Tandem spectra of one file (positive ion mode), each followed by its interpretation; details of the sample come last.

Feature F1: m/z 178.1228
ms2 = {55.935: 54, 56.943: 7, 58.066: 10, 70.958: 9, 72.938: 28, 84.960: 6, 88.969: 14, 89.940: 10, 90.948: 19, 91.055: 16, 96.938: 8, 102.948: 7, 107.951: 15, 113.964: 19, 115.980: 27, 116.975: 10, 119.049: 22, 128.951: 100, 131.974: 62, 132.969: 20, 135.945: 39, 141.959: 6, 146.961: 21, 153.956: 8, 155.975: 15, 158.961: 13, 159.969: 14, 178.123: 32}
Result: Composition C11H16NO+; not identified further. This scan alone may not settle the call. Much of the strong signal is not assigned to this ion. Retention time: 7.1 min.

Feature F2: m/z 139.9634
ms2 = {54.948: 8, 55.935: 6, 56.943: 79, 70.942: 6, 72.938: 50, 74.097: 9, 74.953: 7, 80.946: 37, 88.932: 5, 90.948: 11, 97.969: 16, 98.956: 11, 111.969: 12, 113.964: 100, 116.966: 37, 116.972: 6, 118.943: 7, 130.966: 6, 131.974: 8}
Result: Likely inorganic or metal-containing ion. Retention time: 7.1 min.

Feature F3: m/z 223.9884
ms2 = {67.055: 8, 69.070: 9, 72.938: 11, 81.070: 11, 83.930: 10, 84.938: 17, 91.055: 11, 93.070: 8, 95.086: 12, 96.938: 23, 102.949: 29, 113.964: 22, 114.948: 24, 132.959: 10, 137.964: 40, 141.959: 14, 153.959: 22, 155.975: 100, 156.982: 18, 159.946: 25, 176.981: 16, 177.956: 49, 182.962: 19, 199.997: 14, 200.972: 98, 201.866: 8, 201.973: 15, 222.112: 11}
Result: Likely inorganic or metal-containing ion. Retention time: 7.1 min.

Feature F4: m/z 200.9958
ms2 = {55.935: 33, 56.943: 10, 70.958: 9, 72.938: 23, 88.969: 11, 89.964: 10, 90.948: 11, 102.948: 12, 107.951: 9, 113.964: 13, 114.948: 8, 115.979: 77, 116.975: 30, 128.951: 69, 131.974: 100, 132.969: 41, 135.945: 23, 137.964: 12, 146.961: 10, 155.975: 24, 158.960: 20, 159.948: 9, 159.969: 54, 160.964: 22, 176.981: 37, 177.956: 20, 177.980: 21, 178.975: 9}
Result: Likely inorganic or metal-containing ion. Retention time: 7.1 min.

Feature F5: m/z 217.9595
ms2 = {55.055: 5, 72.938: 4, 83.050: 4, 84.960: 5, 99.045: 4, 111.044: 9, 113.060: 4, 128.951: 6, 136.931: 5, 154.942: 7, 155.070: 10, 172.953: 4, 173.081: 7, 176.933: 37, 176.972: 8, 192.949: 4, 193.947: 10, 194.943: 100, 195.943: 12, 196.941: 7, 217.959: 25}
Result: Likely inorganic or metal-containing ion. Retention time: 7.1 min.

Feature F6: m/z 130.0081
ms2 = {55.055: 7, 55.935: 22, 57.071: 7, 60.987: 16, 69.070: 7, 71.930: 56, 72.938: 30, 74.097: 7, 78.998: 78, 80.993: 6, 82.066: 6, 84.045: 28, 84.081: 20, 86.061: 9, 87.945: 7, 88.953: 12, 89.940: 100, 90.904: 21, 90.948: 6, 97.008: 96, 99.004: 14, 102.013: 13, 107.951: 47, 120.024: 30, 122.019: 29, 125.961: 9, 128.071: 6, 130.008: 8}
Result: Mass differences fit CO to 102.013. No formula scored well. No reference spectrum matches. Retention time: 7.1 min.

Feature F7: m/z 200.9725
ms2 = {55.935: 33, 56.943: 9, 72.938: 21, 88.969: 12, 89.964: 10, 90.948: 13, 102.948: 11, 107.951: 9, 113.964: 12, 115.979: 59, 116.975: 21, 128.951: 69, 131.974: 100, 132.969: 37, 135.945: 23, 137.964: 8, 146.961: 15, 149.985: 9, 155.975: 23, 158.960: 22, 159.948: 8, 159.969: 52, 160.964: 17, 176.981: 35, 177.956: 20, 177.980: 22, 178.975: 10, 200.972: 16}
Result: Likely inorganic or metal-containing ion. Retention time: 7.1 min.

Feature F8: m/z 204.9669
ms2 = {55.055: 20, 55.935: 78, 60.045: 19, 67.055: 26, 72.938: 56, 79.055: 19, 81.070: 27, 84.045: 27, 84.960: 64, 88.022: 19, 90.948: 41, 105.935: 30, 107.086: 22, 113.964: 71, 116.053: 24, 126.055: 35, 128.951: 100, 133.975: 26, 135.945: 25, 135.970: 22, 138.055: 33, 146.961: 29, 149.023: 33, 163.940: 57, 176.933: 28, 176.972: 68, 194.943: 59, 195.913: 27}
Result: Likely inorganic or metal-containing ion. Retention time: 7.1 min.

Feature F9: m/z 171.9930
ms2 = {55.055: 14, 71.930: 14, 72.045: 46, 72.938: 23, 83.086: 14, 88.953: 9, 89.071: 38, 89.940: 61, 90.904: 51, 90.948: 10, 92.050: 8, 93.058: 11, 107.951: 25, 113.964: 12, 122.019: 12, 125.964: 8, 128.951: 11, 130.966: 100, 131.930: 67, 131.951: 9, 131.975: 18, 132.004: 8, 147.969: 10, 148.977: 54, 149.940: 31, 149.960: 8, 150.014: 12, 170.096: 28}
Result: Likely inorganic or metal-containing ion. Retention time: 7.1 min.

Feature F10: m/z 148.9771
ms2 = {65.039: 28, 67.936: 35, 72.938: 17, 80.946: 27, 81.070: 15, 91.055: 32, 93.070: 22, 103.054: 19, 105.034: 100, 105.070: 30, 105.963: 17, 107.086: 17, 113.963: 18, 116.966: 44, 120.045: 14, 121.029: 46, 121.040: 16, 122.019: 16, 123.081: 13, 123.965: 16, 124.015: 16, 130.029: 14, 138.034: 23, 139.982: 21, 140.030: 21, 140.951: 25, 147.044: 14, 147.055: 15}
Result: No formula scored well. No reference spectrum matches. Retention time: 7.1 min.

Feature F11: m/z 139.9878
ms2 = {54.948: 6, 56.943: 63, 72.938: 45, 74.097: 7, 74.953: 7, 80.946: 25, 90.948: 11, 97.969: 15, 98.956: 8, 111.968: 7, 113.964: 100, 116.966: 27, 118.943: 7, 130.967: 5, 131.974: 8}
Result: Likely inorganic or metal-containing ion. Retention time: 7.1 min.

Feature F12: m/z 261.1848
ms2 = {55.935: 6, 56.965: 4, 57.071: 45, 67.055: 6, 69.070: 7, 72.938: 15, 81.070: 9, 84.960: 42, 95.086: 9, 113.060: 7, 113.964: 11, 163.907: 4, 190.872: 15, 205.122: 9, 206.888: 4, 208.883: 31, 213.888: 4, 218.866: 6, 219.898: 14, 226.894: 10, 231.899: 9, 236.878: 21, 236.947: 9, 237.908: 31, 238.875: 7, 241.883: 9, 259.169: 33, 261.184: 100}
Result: Tentative composition C17H25O2+. Retention time: 7.1 min.

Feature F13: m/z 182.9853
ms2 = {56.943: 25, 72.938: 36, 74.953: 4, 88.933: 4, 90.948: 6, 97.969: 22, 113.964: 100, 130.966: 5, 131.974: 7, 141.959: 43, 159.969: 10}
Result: Likely inorganic or metal-containing ion. Retention time: 7.2 min.

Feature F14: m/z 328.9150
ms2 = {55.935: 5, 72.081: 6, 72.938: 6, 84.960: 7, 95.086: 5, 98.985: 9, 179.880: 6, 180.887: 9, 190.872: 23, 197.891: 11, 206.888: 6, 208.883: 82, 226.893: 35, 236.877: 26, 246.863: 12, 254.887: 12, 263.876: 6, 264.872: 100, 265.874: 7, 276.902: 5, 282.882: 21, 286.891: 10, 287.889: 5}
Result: Likely inorganic or metal-containing ion. Retention time: 7.2 min.

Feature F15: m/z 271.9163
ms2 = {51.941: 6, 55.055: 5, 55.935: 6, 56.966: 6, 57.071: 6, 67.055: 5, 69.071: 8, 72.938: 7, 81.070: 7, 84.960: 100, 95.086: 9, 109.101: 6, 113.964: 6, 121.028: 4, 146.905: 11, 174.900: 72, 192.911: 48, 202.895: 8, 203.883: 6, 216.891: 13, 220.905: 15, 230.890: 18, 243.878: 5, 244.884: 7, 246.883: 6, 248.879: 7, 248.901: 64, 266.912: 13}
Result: Likely inorganic or metal-containing ion. Retention time: 7.2 min.

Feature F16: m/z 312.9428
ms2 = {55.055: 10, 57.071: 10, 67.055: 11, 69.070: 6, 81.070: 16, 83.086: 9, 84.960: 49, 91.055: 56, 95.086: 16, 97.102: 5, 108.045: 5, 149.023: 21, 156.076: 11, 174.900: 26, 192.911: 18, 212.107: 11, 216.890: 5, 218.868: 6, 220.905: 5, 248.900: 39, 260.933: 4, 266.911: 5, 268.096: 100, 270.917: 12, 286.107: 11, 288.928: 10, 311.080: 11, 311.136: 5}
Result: Low-mass fragments fit 108.045 C6H6NO+, 97.102 C7H13+, 95.086 C7H11+, 91.055 C7H7+, 83.086 C6H11+, 81.070 C6H9+. No formula scored well. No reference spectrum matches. Retention time: 7.2 min.

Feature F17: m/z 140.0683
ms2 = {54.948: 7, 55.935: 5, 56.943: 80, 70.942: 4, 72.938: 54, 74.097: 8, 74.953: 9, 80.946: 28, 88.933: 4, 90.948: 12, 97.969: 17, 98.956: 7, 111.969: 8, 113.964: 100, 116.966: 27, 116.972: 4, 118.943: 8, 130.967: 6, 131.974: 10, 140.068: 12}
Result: Likely inorganic or metal-containing ion. Retention time: 7.2 min.

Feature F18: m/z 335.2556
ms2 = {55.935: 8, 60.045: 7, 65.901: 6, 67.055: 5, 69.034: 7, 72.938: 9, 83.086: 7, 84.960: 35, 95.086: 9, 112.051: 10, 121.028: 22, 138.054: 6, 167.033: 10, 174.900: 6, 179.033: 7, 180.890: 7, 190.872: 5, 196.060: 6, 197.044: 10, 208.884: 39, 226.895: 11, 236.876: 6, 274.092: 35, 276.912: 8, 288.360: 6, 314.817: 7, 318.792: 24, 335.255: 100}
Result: Composition C19H36NaO3+; not identified further. Another ion of the same compound would help confirm this. Retention time: 7.2 min.

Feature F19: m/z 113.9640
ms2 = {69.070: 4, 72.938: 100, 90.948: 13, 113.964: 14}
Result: Likely inorganic or metal-containing ion. Retention time: 7.2 min.

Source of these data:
Sample origin: Mus musculus
Acquired on: Q Exactive
Sample metadata: method: C8 column, positive mode, Q Exactive; run type: standard
Data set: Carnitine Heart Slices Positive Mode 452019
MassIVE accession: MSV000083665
